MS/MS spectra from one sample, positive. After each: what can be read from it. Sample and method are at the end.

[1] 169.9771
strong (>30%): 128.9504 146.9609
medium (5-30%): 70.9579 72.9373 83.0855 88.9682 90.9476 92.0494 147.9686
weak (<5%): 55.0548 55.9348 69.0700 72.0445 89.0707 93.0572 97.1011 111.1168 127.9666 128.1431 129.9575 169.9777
Likely inorganic or metal-containing ion. Estimated probability 0.80. Retention time: 555 s.

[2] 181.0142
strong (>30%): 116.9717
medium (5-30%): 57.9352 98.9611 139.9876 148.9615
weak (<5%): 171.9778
Likely inorganic or metal-containing ion. Estimated probability 0.80. Retention time: 556 s.

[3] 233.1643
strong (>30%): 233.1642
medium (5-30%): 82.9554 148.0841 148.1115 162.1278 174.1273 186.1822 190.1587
Neutral losses: HNCO to 190.1587. Assigned ions: 190.1587 C13H20N+, 174.1273 C12H16N+, 148.1115 C10H14N+. Likely formula C14H20N2O ([M+H]+, ion C14H21N2O+). Estimated probability 0.72. Retention time: 557 s.

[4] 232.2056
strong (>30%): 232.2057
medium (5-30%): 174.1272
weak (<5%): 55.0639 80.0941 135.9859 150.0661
Likely formula C16H25N ([M+H]+, ion C16H26N+). Retention time: 557 s.

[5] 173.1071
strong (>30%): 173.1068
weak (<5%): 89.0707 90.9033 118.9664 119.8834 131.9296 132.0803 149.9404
Likely inorganic or metal-containing ion. Estimated probability 0.80. Retention time: 558 s.

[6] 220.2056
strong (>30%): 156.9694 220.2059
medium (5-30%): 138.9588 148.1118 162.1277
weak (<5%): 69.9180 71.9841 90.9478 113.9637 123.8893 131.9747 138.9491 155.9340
Likely inorganic or metal-containing ion. Estimated probability 0.80. Retention time: 558 s.

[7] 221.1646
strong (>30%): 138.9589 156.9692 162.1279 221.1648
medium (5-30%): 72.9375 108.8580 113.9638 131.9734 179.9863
Likely inorganic or metal-containing ion. Estimated probability 0.80. Retention time: 560 s.

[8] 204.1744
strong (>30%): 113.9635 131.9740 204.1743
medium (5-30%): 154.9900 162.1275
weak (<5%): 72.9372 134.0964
Tentative composition C14H22N+. A better scan would help confirm this. Some main peaks are unassigned, so the spectrum may be mixed. Retention time: 562 s.

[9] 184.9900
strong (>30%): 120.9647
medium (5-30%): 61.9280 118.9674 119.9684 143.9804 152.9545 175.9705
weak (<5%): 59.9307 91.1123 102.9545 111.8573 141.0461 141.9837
Likely inorganic or metal-containing ion. Estimated probability 0.80. Retention time: 562 s.

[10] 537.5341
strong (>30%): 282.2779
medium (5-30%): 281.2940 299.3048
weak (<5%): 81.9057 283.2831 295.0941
Main product ions: 299.3048 C18H39N2O+, 282.2779 C18H36NO+, 281.2940 C18H37N2+. [M+H]+ of C34H68N2O2; a weak lead is N-[2-(hexadecanoylamino)ethyl]hexadecanamide, CCCCCCCCCCCCCCCC(=O)NCCNC(=O)CCCCCCCCCCCCCCC or something close to it. Estimated probability 0.68. Retention time: 563 s.
Chance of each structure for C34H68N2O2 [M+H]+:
  N-[2-(hexadecanoylamino)ethyl]hexadecanamide, CCCCCCCCCCCCCCCC(=O)NCCNC(=O)CCCCCCCCCCCCCCC: 0.68
  something else: 0.32

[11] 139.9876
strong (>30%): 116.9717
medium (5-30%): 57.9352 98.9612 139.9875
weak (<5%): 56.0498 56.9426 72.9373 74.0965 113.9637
Likely inorganic or metal-containing ion. Estimated probability 0.80. Retention time: 564 s.

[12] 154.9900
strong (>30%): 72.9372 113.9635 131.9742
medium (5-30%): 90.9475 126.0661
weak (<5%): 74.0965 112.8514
Likely inorganic or metal-containing ion. Estimated probability 0.80. Retention time: 565 s.

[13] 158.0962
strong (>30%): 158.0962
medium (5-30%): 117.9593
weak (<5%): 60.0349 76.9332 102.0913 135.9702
Likely inorganic or metal-containing ion. A better scan would help confirm this. Estimated probability 0.78. Retention time: 566 s.

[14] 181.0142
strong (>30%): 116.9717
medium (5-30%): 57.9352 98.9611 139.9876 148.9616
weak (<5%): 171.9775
Likely inorganic or metal-containing ion. Estimated probability 0.80. Retention time: 567 s.

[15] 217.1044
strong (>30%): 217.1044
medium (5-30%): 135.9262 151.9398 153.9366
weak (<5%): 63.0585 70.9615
Likely inorganic or metal-containing ion. A better scan would help confirm this. Estimated probability 0.78. Retention time: 567 s.

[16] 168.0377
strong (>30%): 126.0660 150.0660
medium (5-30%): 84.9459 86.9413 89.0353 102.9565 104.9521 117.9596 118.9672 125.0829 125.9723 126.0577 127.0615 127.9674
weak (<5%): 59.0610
Likely inorganic or metal-containing ion. A better scan would help confirm this. Estimated probability 0.78. Retention time: 569 s.

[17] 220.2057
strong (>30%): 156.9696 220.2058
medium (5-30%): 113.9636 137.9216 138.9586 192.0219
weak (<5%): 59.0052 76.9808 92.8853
The ion is C15H26N+. A better scan would help confirm this. Retention time: 570 s.

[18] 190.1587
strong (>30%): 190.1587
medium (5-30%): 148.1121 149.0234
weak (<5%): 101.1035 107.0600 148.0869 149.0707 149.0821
Neutral losses: C3H6 to 148.1121. The ion is C13H20N+. A better scan would help confirm this. Retention time: 570 s.

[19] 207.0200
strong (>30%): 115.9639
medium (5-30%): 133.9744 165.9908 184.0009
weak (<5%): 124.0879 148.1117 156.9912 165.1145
Likely inorganic or metal-containing ion. A better scan would help confirm this. Estimated probability 0.78. Retention time: 572 s.

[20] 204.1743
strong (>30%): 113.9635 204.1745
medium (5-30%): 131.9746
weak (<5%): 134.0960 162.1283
Tentative composition C14H22N+. A better scan would help confirm this. Retention time: 573 s.

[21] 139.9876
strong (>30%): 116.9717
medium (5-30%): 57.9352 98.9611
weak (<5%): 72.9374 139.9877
Likely inorganic or metal-containing ion. Estimated probability 0.80. Retention time: 574 s.

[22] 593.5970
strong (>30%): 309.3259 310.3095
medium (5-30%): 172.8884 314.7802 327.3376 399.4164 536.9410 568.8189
Main product ions: 327.3376 C20H43N2O+, 310.3095 C20H40NO+, 309.3259 C20H41N2+. [M+H]+ of C38H76N2O2; probably CCCCCCCCCCCCCCCCCC(=O)NCCNC(=O)CCCCCCCCCCCCCCCCC or a near isomer. Likely class: Fatty Acyls. Estimated probability 0.74. Retention time: 577 s.
Chance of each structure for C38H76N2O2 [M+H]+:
  CCCCCCCCCCCCCCCCCC(=O)NCCNC(=O)CCCCCCCCCCCCCCCCC: 0.74
  something else: 0.26

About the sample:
Organism or sample type: Rattus
Instrument: Q Exactive
Study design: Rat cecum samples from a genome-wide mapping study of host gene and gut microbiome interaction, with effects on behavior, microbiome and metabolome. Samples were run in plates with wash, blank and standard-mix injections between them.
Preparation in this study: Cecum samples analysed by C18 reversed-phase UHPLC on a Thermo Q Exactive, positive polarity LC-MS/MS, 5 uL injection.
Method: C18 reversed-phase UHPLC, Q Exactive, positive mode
Material: cecum
Title: SEED - Rat Cecum
